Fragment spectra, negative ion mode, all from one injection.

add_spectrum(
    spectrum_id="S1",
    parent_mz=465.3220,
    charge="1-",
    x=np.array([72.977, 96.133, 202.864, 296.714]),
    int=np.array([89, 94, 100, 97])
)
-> Best ion formula, uncertain: C27H45O6-. Some main peaks are unassigned, so the spectrum may be mixed. tR 4.4 min. Energy setting: 60.

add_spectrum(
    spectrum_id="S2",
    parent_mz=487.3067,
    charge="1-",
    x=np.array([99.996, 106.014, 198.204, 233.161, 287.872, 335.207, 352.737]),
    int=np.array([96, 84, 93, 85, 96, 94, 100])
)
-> Best ion formula, uncertain: C29H43O6-. Some main peaks are unassigned, so the spectrum may be mixed. tR 4.5 min. Energy setting: 60.

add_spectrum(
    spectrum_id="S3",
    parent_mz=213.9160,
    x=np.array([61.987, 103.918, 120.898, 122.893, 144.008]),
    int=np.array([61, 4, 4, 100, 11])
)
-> Reads as inorganic or metal-containing ion. tR 4.8 min. Energy setting: 60.

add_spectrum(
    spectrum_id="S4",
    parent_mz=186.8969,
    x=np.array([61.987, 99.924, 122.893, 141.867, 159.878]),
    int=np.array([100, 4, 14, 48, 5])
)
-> Reads as inorganic or metal-containing ion. tR 4.8 min. Energy setting: 60.

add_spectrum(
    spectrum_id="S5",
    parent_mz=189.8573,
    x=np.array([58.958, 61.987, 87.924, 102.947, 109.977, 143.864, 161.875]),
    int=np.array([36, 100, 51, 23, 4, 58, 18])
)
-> Reads as inorganic or metal-containing ion. tR 5.2 min. Energy setting: 60.

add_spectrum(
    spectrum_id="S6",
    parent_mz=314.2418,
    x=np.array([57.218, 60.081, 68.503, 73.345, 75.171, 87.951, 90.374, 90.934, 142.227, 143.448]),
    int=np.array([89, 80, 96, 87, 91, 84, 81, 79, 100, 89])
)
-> Best ion formula, uncertain: C18H33O4-. The selected precursor is its M+1 isotope peak. tR 5.7 min. Energy setting: 60.

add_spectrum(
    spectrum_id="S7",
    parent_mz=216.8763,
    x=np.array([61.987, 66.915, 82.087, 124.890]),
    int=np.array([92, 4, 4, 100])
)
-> Reads as inorganic or metal-containing ion. tR 6.2 min. Energy setting: 60.

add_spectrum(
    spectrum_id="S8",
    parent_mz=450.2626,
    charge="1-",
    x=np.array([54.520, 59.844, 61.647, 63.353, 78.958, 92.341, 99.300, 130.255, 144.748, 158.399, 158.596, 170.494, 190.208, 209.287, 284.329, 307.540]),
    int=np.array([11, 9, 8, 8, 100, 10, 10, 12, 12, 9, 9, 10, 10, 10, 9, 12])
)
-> Best ion formula, uncertain: C21H41NO7P-. A better scan would help confirm this. tR 6.4 min. Energy setting: 60.

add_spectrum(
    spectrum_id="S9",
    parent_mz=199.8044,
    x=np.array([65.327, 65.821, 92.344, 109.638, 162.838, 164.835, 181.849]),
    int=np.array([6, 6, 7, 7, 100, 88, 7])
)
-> Reads as inorganic or metal-containing ion. A better scan would help confirm this. tR 6.5 min. Energy setting: 60.

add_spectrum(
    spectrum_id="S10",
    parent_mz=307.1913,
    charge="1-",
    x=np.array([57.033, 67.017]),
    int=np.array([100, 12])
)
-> Best ion formula, uncertain: C18H27O4-. This ion alone may not settle the call. tR 6.8 min. Energy setting: 60.

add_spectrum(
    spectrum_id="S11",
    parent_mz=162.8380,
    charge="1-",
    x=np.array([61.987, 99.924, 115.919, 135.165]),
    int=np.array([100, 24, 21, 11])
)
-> Reads as inorganic or metal-containing ion. tR 7.4 min. Energy setting: 60.

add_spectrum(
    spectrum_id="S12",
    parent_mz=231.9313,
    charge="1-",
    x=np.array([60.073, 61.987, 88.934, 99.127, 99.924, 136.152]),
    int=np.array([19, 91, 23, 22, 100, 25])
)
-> Reads as inorganic or metal-containing ion. tR 7.5 min. Energy setting: 60.

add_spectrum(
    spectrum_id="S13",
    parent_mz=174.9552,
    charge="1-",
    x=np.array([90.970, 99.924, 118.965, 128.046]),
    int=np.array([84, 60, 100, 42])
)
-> Reads as inorganic or metal-containing ion. tR 7.6 min. Energy setting: 60.

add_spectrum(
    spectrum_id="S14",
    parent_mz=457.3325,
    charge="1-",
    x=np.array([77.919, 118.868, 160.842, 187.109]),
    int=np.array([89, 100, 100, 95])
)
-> Best ion formula, uncertain: C29H45O4-. Some main peaks are unassigned, so the spectrum may be mixed. tR 7.8 min. Energy setting: 60.

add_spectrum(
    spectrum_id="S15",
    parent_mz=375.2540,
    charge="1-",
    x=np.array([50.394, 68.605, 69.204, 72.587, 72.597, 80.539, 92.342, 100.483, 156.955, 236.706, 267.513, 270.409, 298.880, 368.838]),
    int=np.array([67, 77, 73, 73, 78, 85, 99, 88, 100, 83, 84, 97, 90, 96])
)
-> Best ion formula, uncertain: C23H35O4-. Some main peaks are unassigned, so the spectrum may be mixed. tR 8.0 min. Energy setting: 60.

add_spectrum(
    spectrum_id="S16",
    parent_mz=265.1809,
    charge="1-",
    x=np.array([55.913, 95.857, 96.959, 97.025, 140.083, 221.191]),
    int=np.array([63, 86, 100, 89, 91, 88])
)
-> Best ion formula, uncertain: C16H25O3-. Some main peaks are unassigned, so the spectrum may be mixed. tR 8.5 min. Energy setting: 60.

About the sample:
Species: Rattus norvegicus
MS platform: Thermo Q Exactive Orbitrap
Preparation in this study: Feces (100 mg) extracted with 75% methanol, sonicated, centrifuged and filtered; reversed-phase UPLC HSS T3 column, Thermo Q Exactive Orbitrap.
Treatment: normal saline (control)
Health: healthy control
Material: feces
Sample: sample source: normal saline; duration: 2 weeks
Data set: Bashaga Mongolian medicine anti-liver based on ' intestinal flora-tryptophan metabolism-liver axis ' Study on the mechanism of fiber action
